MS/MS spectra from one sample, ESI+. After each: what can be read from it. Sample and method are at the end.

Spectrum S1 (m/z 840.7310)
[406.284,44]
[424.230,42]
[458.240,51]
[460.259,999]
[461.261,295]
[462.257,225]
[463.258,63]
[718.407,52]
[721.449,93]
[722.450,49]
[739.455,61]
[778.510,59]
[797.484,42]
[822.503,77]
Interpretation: Tentative composition C50H98NO8+. Observed at 431 s.

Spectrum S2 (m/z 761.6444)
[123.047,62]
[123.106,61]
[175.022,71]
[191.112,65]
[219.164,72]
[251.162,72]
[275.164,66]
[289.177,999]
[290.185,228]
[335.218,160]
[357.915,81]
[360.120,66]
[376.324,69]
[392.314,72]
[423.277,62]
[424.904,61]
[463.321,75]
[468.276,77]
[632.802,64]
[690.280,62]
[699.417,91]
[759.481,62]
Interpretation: Tentative composition C44H86N2NaO6+. A better scan would help confirm this. (p = 0.81). Observed at 454 s.
Peak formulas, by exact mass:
376.324: C24H42NO2+

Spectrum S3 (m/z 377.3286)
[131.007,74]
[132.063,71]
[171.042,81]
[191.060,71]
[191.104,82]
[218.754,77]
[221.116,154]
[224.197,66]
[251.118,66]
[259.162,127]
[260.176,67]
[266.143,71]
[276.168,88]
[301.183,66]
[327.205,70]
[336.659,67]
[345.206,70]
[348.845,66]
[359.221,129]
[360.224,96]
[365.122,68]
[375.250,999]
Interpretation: Tentative composition C21H45O5+. A better scan would help confirm this. Some main peaks are unassigned, so the spectrum may be mixed. Observed at 387 s.

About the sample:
Source: Cyanobacteria
Mass spectrometer: maXis
Preparation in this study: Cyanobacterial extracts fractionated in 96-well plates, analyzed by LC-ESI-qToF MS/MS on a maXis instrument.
Method: LC-ESI-qToF MS/MS, maXis
Title: Cyanobacteria
